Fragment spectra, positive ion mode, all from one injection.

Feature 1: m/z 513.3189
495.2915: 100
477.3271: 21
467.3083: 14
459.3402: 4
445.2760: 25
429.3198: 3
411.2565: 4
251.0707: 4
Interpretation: Composition C31H45O6+; not identified further. This scan alone may not settle the call. Some main peaks are unassigned, so the spectrum may be mixed. tR 387 s.

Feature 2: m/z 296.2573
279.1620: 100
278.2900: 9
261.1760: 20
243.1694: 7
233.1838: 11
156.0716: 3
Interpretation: Composition C18H34NO2+; not identified further. This scan alone may not settle the call. Some main peaks are unassigned, so the spectrum may be mixed. tR 388 s.

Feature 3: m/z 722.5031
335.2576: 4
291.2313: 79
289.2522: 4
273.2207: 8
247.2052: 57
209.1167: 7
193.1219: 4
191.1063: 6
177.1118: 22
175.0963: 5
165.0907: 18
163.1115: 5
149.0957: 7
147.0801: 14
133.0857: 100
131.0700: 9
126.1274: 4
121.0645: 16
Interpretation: Tentatively CCCCCCCCCc1ccc(OCCOCCOCCOCCOCCOCCOCCOCCOCCOCCOCCO)cc1 or a related isomer (C37H68O12, [M+NH4]+). Estimated probability 0.53. tR 389 s.
Peaks: 121.0645 C8H9O+ | 131.0700 C6H11O3+ | 133.0857 C6H13O3+ | 147.0801 C10H11O+ | 149.0957 C10H13O+ | 163.1115 C11H15O+ | 165.0907 C10H13O2+ | 175.0963 C8H15O4+ | 177.1118 C8H17O4+ | 191.1063 C12H15O2+ | 193.1219 C12H17O2+ | 209.1167 C12H17O3+ | 247.2052 C17H27O+ | 273.2207 C19H29O+ | 289.2522 C20H33O+ | 291.2313 C19H31O2+ | 335.2576 C21H35O3+
Possible structures for C37H68O12 [M+NH4]+ (probability): CCCCCCCCCc1ccc(OCCOCCOCCOCCOCCOCCOCCOCCOCCOCCOCCO)cc1 0.39 | CCCCCCC(C)(C)c1ccc(OCCOCCOCCOCCOCCOCCOCCOCCOCCOCCOCCO)cc1 0.05 | CCC(C)CCC(CC)c1ccc(OCCOCCOCCOCCOCCOCCOCCOCCOCCOCCOCCO)cc1 0.05 | CCCCCC(C)(CC)c1ccc(OCCOCCOCCOCCOCCOCCOCCOCCOCCOCCOCCO)cc1 0.04 | none of these 0.47

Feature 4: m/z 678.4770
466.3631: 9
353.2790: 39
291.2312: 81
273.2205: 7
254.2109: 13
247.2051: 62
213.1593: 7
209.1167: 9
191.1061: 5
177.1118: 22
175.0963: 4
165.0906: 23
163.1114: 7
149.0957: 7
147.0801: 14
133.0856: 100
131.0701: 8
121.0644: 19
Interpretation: Tentatively CCCCCCCCCc1ccc(OCCOCCOCCOCCOCCOCCOCCOCCOCCOCCO)cc1 or a related isomer (C35H64O11, [M+NH4]+). Estimated probability 0.52. tR 390 s.
Peaks: 121.0644 C8H9O+ | 131.0701 C6H11O3+ | 133.0856 C6H13O3+ | 147.0801 C10H11O+ | 149.0957 C10H13O+ | 163.1114 C11H15O+ | 165.0906 C10H13O2+ | 175.0963 C8H15O4+ | 177.1118 C8H17O4+ | 191.1061 C12H15O2+ | 209.1167 C12H17O3+ | 247.2051 C17H27O+ | 254.2109 C15H28NO2+ | 273.2205 C19H29O+ | 291.2312 C19H31O2+
Possible structures for C35H64O11 [M+NH4]+ (probability): CCCCCCCCCc1ccc(OCCOCCOCCOCCOCCOCCOCCOCCOCCOCCO)cc1 0.34 | CC(C)CC(C)CC(C)c1ccc(OCCOCCOCCOCCOCCOCCOCCOCCOCCOCCO)cc1 0.06 | CCC(C)CCC(CC)c1ccc(OCCOCCOCCOCCOCCOCCOCCOCCOCCOCCO)cc1 0.06 | CCCCCCC(C)(C)c1ccc(OCCOCCOCCOCCOCCOCCOCCOCCOCCOCCO)cc1 0.04 | CC(C)CCCCCCc1ccc(OCCOCCOCCOCCOCCOCCOCCOCCOCCOCCO)cc1 0.03 | none of these 0.47

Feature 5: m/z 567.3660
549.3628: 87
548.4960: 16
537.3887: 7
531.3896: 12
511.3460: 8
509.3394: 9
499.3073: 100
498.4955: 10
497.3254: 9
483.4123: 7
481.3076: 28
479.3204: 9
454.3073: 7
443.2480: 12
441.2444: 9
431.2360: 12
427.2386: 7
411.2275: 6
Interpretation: Composition C35H51O6+; not identified further. This scan alone may not settle the call. tR 391 s.

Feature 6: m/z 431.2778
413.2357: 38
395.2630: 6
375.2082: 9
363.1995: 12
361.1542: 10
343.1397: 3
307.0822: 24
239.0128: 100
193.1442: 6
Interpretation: Ion formula probably C26H39O5+. This scan alone may not settle the call. Some main peaks are unassigned, so the spectrum may be mixed. tR 393 s.

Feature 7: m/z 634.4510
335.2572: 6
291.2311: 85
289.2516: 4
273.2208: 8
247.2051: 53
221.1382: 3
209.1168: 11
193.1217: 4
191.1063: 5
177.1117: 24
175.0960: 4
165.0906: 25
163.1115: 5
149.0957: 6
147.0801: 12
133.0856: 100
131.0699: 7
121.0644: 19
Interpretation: Tentatively Nonoxynol-9, CCCCCCCCCc1ccc(OCCOCCOCCOCCOCCOCCOCCOCCOCCO)cc1 (C33H60O10, [M+NH4]+). Likely class: Phenol ethers. Estimated probability 0.52. tR 396 s.
Peaks: 121.0644 C8H9O+ | 131.0699 C6H11O3+ | 133.0856 C6H13O3+ | 147.0801 C10H11O+ | 149.0957 C10H13O+ | 163.1115 C11H15O+ | 165.0906 C10H13O2+ | 177.1117 C8H17O4+ | 191.1063 C12H15O2+ | 209.1168 C12H17O3+ | 247.2051 C17H27O+ | 273.2208 C19H29O+ | 289.2516 C20H33O+ | 291.2311 C19H31O2+ | 335.2572 C21H35O3+
Possible structures for C33H60O10 [M+NH4]+ (probability): Nonoxynol-9, CCCCCCCCCc1ccc(OCCOCCOCCOCCOCCOCCOCCOCCOCCO)cc1 0.52 | CCC(C)CCC(CC)c1ccc(OCCOCCOCCOCCOCCOCCOCCOCCOCCO)cc1 0.07 | CCC(C)CC(C)(CC)c1ccc(OCCOCCOCCOCCOCCOCCOCCOCCOCCO)cc1 0.06 | CCCCCCC(C)(C)c1ccc(OCCOCCOCCOCCOCCOCCOCCOCCOCCO)cc1 0.05 | none of these 0.30

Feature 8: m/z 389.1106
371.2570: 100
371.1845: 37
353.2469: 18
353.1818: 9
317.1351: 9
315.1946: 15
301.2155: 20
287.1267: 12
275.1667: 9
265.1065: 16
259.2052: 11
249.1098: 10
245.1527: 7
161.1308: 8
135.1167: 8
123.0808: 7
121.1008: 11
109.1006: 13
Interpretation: Low-mass fragments fit 135.1167 C10H15+, 121.1008 C9H13+, 109.1006 C8H13+. Formula: undetermined. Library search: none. tR 397 s.

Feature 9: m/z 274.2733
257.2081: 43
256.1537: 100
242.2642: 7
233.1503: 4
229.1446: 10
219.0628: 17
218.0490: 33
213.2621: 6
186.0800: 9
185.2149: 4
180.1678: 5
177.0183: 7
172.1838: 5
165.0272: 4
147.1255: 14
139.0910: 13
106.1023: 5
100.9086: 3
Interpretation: Ion formula probably C16H36NO2+. Some main peaks are unassigned, so the spectrum may be mixed. tR 398 s.

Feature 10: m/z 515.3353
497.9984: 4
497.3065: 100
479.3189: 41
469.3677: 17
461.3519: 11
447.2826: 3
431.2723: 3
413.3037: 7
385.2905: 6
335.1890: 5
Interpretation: Ion formula probably C31H47O6+. This scan alone may not settle the call. Some main peaks are unassigned, so the spectrum may be mixed. tR 400 s.

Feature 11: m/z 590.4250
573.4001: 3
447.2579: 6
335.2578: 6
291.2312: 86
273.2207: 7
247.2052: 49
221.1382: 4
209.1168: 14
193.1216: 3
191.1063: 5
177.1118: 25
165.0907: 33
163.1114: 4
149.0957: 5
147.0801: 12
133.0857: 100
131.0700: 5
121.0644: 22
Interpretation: Tentatively CCCCCCCCCc1ccc(OCCOCCOCCOCCOCCOCCOCCOCCO)cc1 or a related isomer (C31H56O9, [M+NH4]+). Estimated probability 0.52. tR 402 s.
Peaks: 121.0644 C8H9O+ | 131.0700 C6H11O3+ | 147.0801 C10H11O+ | 149.0957 C10H13O+ | 163.1114 C11H15O+ | 165.0907 C10H13O2+ | 191.1063 C12H15O2+ | 209.1168 C12H17O3+ | 247.2052 C17H27O+ | 273.2207 C19H29O+ | 291.2312 C19H31O2+ | 447.2579 C22H39O9+
Possible structures for C31H56O9 [M+NH4]+ (probability): CCCCCCCCCc1ccc(OCCOCCOCCOCCOCCOCCOCCOCCO)cc1 0.32 | CCCCCCC(C)(C)c1ccc(OCCOCCOCCOCCOCCOCCOCCOCCO)cc1 0.06 | CCC(C)CCC(CC)c1ccc(OCCOCCOCCOCCOCCOCCOCCOCCO)cc1 0.04 | CCCCC(CCCC)c1ccc(OCCOCCOCCOCCOCCOCCOCCOCCO)cc1 0.04 | CCCCCC(C)(CC)c1ccc(OCCOCCOCCOCCOCCOCCOCCOCCO)cc1 0.03 | none of these 0.51

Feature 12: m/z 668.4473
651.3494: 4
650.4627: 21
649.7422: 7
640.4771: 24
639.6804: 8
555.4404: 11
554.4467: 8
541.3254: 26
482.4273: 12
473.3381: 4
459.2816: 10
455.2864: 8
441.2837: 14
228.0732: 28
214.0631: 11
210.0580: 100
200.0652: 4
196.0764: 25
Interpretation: Composition C35H62N3O9+; not identified further. This scan alone may not settle the call. tR 404 s.

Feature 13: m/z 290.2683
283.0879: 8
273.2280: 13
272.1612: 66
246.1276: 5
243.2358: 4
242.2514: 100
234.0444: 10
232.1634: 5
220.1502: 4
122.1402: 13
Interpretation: Ion formula probably C16H36NO3+. This scan alone may not settle the call. Some main peaks are unassigned, so the spectrum may be mixed. tR 404 s.

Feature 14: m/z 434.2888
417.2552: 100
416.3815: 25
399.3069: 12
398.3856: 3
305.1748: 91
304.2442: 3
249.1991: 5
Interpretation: Ion formula probably C25H40NO5+. This scan alone may not settle the call. Some main peaks are unassigned, so the spectrum may be mixed. tR 408 s.

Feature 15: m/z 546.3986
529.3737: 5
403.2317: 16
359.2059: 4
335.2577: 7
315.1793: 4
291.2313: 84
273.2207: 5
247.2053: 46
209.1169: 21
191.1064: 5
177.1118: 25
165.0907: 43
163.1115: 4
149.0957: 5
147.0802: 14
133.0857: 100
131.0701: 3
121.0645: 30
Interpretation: Tentatively CCCCCCCCCc1ccc(OCCOCCOCCOCCOCCOCCOCCO)cc1 or a related isomer (C29H52O8, [M+NH4]+). Estimated probability 0.51. tR 410 s.
Peaks: 121.0645 C8H9O+ | 147.0802 C10H11O+ | 149.0957 C10H13O+ | 165.0907 C10H13O2+ | 191.1064 C12H15O2+ | 209.1169 C12H17O3+ | 247.2053 C17H27O+ | 273.2207 C19H29O+ | 291.2313 C19H31O2+ | 315.1793 C16H27O6+ | 359.2059 C18H31O7+ | 403.2317 C20H35O8+ | 529.3737 C29H53O8+
Possible structures for C29H52O8 [M+NH4]+ (probability): CCCCCCCCCc1ccc(OCCOCCOCCOCCOCCOCCOCCO)cc1 0.21 | CCCCCCC(C)(C)c1ccc(OCCOCCOCCOCCOCCOCCOCCO)cc1 0.17 | none of these 0.62

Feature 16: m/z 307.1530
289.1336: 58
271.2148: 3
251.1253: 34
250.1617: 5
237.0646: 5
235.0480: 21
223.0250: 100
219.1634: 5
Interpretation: Ion formula probably C17H23O5+. Some main peaks are unassigned, so the spectrum may be mixed. tR 410 s.

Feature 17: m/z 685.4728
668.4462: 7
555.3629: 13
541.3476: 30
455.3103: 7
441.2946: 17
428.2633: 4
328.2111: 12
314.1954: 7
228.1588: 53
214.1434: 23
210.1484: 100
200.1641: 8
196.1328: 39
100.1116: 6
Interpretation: Ion C35H65N4O9+, likely [M+NH4]+ of C35H61N3O9; structure open. Likely class: Peptidomimetics. Estimated probability 0.98. tR 411 s.
Peaks: 100.1116 C6H14N+ | 196.1328 C11H18NO2+ | 200.1641 C11H22NO2+ | 210.1484 C12H20NO2+ | 214.1434 C11H20NO3+ | 228.1588 C12H22NO3+ | 314.1954 C16H28NO5+ | 328.2111 C17H30NO5+ | 441.2946 C23H41N2O6+ | 455.3103 C24H43N2O6+ | 541.3476 C28H49N2O8+ | 555.3629 C29H51N2O8+ | 668.4462 C35H62N3O9+
Possible structures for C35H61N3O9 [M+NH4]+ (probability): Enniatin A1, CCC(C)C1C(=O)OC(C(C)C)C(=O)N(C)C(C(C)CC)C(=O)OC(C(C)C)C(=O)N(C)C(C(C)C)C(=O)OC(C(C)C)C(=O)N1C 0.10 | CCC(C)C1C(=O)OC(C(C)C)C(=O)N(C)C(CC(C)C)C(=O)OC(C(C)C)C(=O)N(C)C(C(C)C)C(=O)OC(C(C)C)C(=O)N1C 0.03 | none of these 0.87

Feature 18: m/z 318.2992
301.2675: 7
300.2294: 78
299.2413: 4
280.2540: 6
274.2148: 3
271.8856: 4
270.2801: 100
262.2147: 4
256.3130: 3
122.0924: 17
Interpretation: Ion formula probably C18H40NO3+. tR 412 s.

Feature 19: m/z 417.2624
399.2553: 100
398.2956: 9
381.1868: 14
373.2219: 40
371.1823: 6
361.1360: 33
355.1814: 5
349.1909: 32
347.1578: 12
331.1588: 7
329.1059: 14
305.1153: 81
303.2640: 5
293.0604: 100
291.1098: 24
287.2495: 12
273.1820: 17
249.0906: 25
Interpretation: Ion formula probably C25H37O5+. This scan alone may not settle the call. Some main peaks are unassigned, so the spectrum may be mixed. tR 414 s.

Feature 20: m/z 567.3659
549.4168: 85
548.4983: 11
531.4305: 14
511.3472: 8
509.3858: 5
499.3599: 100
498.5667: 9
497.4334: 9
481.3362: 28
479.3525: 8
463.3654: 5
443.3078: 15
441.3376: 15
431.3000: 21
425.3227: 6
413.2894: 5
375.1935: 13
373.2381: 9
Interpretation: Composition C35H51O6+; not identified further. This scan alone may not settle the call. Some main peaks are unassigned, so the spectrum may be mixed. tR 414 s.

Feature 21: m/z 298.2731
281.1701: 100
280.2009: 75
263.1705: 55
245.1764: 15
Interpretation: Ion formula probably C18H36NO2+. Some main peaks are unassigned, so the spectrum may be mixed. tR 415 s.

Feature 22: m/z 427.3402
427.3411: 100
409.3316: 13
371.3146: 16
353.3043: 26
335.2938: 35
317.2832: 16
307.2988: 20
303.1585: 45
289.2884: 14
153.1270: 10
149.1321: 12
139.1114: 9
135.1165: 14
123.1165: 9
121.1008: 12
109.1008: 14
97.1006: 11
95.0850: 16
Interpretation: Ion formula probably C25H47O5+. Estimated probability 0.80. tR 416 s.
Peaks: 95.0850 C7H11+ | 97.1006 C7H13+ | 109.1008 C8H13+ | 121.1008 C9H13+ | 123.1165 C9H15+ | 135.1165 C10H15+ | 139.1114 C9H15O+ | 149.1321 C11H17+ | 153.1270 C10H17O+ | 289.2884 C21H37+ | 307.2988 C21H39O+ | 317.2832 C22H37O+ | 335.2938 C22H39O2+ | 353.3043 C22H41O3+ | 371.3146 C22H43O4+ | 409.3316 C25H45O4+ | 427.3411 C25H47O5+ precursor

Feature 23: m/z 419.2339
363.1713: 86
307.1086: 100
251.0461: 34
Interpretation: Tentatively CC(C)(C)c1ccc(OP(=O)(O)Oc2ccccc2C(C)(C)C)c(C(C)(C)C)c1 or a related isomer (C24H35O4P, [M+H]+). Estimated probability 0.50. tR 417 s.
Peaks: 251.0461 C12H12O4P+ | 307.1086 C16H20O4P+ | 363.1713 C20H28O4P+
Possible structures for C24H35O4P [M+H]+ (probability): CC(C)(C)c1ccc(OP(=O)(O)Oc2ccccc2C(C)(C)C)c(C(C)(C)C)c1 0.22 | CC(C)(C)c1ccc(OP(=O)(O)Oc2ccc(C(C)(C)C)cc2C(C)(C)C)cc1 (in silico) 0.05 | none of these 0.73

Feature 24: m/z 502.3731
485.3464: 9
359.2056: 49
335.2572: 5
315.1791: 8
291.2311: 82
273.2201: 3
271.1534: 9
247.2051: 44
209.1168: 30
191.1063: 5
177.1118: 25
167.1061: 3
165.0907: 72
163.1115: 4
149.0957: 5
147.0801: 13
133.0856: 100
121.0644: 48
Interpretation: Tentatively CCCCCCCCCc1ccc(OCCOCCOCCOCCOCCOCCO)cc1 or a related isomer (C27H48O7, [M+NH4]+). Estimated probability 0.52. tR 417 s.
Peaks: 121.0644 C8H9O+ | 147.0801 C10H11O+ | 149.0957 C10H13O+ | 165.0907 C10H13O2+ | 191.1063 C12H15O2+ | 209.1168 C12H17O3+ | 247.2051 C17H27O+ | 271.1534 C14H23O5+ | 315.1791 C16H27O6+ | 359.2056 C18H31O7+ | 485.3464 C27H49O7+
Possible structures for C27H48O7 [M+NH4]+ (probability): CCCCCCCCCc1ccc(OCCOCCOCCOCCOCCOCCO)cc1 0.37 | CCCCCCC(C)(C)c1ccc(OCCOCCOCCOCCOCCOCCO)cc1 0.29 | CCC(C)CCC(CC)c1ccc(OCCOCCOCCOCCOCCOCCO)cc1 0.04 | none of these 0.30

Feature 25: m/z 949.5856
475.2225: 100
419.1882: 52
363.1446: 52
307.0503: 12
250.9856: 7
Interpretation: Ion formula probably C56H87O8P2+. This scan alone may not settle the call. tR 419 s.

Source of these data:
Source given for the study: soil microbial community
Acquired on: LTQ Orbitrap Velos Pro
Preparation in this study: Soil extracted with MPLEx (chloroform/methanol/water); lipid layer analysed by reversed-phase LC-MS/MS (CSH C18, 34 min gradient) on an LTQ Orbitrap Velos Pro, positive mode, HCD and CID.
Sample: treatment: rewetting with water to 19% gravimetric water; material: arid grassland soil; method: LC-MS/MS positive mode, reversed-phase lipidomics; time: 180 min after wet-up
Title: Influence of drought and wet-up on the soil lipidome (PNNL Soils SFA)
